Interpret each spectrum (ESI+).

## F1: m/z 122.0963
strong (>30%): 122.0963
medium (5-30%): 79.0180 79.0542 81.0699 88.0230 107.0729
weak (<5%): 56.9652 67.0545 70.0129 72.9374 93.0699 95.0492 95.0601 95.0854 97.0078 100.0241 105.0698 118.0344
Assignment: Losses from the precursor: NH3 to 105.0698. Ion formula C8H12N+; adduct and structure open. RT = 4.1 min

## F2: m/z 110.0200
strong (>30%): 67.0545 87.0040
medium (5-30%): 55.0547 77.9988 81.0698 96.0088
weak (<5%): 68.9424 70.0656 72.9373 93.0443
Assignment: No annotation. RT = 4.1 min

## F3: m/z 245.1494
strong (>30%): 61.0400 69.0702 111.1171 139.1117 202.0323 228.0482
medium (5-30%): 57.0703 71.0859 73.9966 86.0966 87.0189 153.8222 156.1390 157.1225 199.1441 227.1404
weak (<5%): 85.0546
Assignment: [M+H]+ of C11H20N2O4; best candidate, uncertain: 2-(carbamoylcarbamoyl)-2-ethyl-3-methylhexanoic acid, CCCC(C)C(CC)(C(=O)O)C(=O)NC(N)=O. Likely class: Carboxylic acids and derivatives. RT = 4.2 min.
Possible structures for C11H20N2O4 [M+H]+ (probability): 2-(carbamoylcarbamoyl)-2-ethyl-3-methylhexanoic acid, CCCC(C)C(CC)(C(=O)O)C(=O)NC(N)=O (0.64); other (0.36)

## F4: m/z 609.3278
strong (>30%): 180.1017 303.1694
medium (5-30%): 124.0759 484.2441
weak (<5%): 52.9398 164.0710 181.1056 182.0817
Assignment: Likely formula C33H44N4O7 ([M+H]+, ion C33H45N4O7+). RT = 4.2 min.
Possible structures for C33H44N4O7 [M+H]+ (probability): CCC1=C(C)C(Cc2[nH]c(Cc3[nH]c(CC4NC(=O)C(C)=C4CCO)c(C)c3CCC(=O)O)c(CCC(=O)O)c2C)NC1=O (0.30); CC=C1C(=O)NC(Cc2[nH]c(Cc3[nH]c(=CC4NC(=O)C(C)C4CC)c(=CO)c3CCC(=O)O)c(CCC(=O)O)c2C)C1C (0.04); CCC1C(=O)NC(Cc2[nH]c(Cc3[nH]c(C=C4NC(=O)C(C)C4CC)c(C)c3CCC(=O)O)c(CCC(=O)O)c2C)C1=CO (0.04); other (0.62)

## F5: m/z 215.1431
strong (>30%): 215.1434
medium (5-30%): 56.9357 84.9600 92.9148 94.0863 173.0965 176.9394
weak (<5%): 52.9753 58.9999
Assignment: Losses from the precursor: C3H6 to 173.0965. Best ion formula, uncertain: C15H19O+. This scan alone may not settle the call. RT = 4.3 min

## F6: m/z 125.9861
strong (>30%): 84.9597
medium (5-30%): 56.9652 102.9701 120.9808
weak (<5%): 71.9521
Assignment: Reads as calcium adduct ion (CaC3H4NO2+). RT = 4.4 min

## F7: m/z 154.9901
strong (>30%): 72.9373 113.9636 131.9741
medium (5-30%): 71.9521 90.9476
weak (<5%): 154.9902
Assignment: Reads as inorganic or metal-containing ion. RT = 4.5 min

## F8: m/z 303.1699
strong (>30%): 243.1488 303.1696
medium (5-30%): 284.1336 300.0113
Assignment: Losses from the precursor: C2H4O2 to 243.1488. Likely formula C17H22N2O3 ([M+H]+, ion C17H23N2O3+). RT = 4.6 min.
Possible structures for C17H22N2O3 [M+H]+ (probability): 13-O-Acetylbaptifoline, CC(=O)OC1CCN2CC3CC(Cn4c3cccc4=O)C2C1 (0.12); other (0.88)

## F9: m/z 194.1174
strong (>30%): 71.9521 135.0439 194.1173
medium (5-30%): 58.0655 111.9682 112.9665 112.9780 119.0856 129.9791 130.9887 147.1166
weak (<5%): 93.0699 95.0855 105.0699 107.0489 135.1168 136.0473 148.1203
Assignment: Losses from the precursor: C3H9N to 135.0439, C2H5NO2 to 119.0856. Likely formula C11H16NO2 ([M]+, ion C11H16NO2+). RT = 4.6 min.
Possible structures for C11H16NO2 [M]+ (probability): (4-carboxyphenyl)methyl-trimethylazanium, C[N+](C)(C)Cc1ccc(C(=O)O)cc1 (0.48); (3-carboxyphenyl)methyl-trimethylazanium, C[N+](C)(C)Cc1cccc(C(=O)O)c1 (0.03); other (0.49)

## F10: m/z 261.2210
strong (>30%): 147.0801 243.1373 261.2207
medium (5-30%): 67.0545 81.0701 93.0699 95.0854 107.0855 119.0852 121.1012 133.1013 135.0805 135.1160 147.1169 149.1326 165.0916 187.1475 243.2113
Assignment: Losses from the precursor: H2O to 243.2113. A weak lead: FA 18:3, C18H30O2, [M+H-H2O]+. RT = 4.6 min

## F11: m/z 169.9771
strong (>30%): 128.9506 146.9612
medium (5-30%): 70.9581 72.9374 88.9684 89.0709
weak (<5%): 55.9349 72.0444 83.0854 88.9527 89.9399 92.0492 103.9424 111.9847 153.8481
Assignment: Reads as inorganic or metal-containing ion. RT = 4.7 min

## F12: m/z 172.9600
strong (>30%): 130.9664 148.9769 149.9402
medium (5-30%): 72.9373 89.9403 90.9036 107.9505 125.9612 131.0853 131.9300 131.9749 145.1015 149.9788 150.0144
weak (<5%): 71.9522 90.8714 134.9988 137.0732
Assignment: Reads as inorganic or metal-containing ion. RT = 4.7 min

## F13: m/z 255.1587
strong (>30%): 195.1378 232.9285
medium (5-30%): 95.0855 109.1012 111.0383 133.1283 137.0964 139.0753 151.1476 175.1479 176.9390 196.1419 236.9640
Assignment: Losses from the precursor: C2H4O2 to 195.1378, C6H10O4 to 109.1012. Likely formula C14H22O4 ([M+H]+, ion C14H23O4+). RT = 4.8 min

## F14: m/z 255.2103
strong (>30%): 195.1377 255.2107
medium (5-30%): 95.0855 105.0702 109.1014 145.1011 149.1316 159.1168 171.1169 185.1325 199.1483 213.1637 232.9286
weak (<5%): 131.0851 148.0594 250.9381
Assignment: Losses from the precursor: C3H6 to 213.1637, C4H8 to 199.1483. Fragments: 185.1325 C14H17+, 95.0855 C7H11+. Ion formula C19H27+; adduct and structure open. RT = 4.8 min

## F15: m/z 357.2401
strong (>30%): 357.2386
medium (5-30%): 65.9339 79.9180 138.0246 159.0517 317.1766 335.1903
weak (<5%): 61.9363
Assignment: Best ion formula, uncertain: C21H34NaO3+. This scan alone may not settle the call. RT = 4.8 min

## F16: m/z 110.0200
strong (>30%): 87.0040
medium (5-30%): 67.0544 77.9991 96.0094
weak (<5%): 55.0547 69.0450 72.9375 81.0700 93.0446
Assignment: Reads as magnesium adduct ion (MgC2H4N3O+). This scan alone may not settle the call. RT = 4.8 min

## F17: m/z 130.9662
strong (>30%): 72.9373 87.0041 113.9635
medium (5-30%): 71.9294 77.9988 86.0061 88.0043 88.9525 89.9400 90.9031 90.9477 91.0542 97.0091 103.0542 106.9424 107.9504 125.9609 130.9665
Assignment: Reads as inorganic or metal-containing ion. RT = 4.8 min

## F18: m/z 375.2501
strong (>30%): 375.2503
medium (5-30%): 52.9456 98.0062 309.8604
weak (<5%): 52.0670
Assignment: Best ion formula, uncertain: C21H36NaO4+. Another ion of the same compound would help confirm this. RT = 4.8 min

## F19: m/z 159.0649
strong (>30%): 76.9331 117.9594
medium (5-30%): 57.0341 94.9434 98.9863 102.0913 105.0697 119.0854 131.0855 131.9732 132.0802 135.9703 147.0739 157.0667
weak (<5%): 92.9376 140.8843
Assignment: Reads as inorganic or metal-containing ion. This scan alone may not settle the call. RT = 4.9 min

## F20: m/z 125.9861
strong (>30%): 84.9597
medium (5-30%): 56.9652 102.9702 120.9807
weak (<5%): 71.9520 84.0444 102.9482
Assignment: Reads as calcium adduct ion (CaC3H4NO2+). RT = 4.9 min

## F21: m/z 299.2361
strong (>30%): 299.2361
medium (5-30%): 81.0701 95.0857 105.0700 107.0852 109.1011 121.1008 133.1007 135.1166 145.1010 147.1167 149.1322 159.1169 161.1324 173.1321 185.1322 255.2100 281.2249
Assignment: Losses from the precursor: H2O to 281.2249. Ion formula C21H31O+; adduct and structure open. Likely class: Steroids and steroid derivatives. RT = 4.9 min.
Possible structures for C21H32O2 [M+H-H2O]+ (probability): 5beta-pregnan-3,20-dione, CC(=O)C1CCC2C3CCC4CC(=O)CCC4(C)C3CCC12C (0.21); CC(=O)C1CCC2C3CC=C4CCCCC4(C)C3C(O)CC12C (0.07); CC(=O)C1CCC2C3CCC4CC=CCC4(C)C3CC(O)C12C (in silico) (0.03); other (0.69)

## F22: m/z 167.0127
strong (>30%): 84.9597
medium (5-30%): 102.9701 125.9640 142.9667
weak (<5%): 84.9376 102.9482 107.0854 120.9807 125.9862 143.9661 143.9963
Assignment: Reads as inorganic or metal-containing ion. RT = 4.9 min

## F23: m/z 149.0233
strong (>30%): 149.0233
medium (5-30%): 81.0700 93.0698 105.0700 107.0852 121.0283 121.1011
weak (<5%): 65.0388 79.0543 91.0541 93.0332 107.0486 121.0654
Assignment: Losses from the precursor: CO to 121.0283. Ion formula C8H5O3+; adduct and structure open. RT = 5.0 min

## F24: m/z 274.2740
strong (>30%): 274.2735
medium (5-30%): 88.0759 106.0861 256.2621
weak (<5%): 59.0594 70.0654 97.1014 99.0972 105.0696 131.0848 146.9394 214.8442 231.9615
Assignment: Likely formula C16H35NO2 ([M+H]+, ion C16H36NO2+). RT = 5.0 min.
Possible structures (probability): Lauryldiethanolamine, CCCCCCCCCCCCN(CCO)CCO as [M+H]+ (0.23); Palmitic acid, CCCCCCCCCCCCCCCC(=O)O as [M+NH4]+ (0.15); other (0.62)

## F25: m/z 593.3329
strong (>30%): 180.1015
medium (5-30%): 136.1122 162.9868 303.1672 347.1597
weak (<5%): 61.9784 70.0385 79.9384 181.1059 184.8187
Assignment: [M+H]+ of C33H44N4O6; best candidate, uncertain: Urobilinogen, CCC1=C(C)C(Cc2[nH]c(Cc3[nH]c(CC4NC(=O)C(C)=C4CC)c(C)c3CCC(=O)O)c(CCC(=O)O)c2C)NC1=O. Likely class: Tetrapyrroles and derivatives. RT = 5.0 min.
Possible structures for C33H44N4O6 [M+H]+ (probability): Urobilinogen, CCC1=C(C)C(Cc2[nH]c(Cc3[nH]c(CC4NC(=O)C(C)=C4CC)c(C)c3CCC(=O)O)c(CCC(=O)O)c2C)NC1=O (0.57); CCC1=C(C)C(Cc2[nH]c(Cc3[nH]c(CC4NC(=O)C(CC)=C4C)c(C)c3CCC(=O)O)c(CCC(=O)O)c2C)NC1=O (0.08); other (0.35)

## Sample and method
Organism or sample type: Rattus norvegicus
Instrument: Q Exactive
Setting: site NY
Extract: 50% MeOH
Method: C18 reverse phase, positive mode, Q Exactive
Material: cecum
Study: CMI - SEED - Cecum Metabolomics
Tags: rat, cecum, SEED, CMI
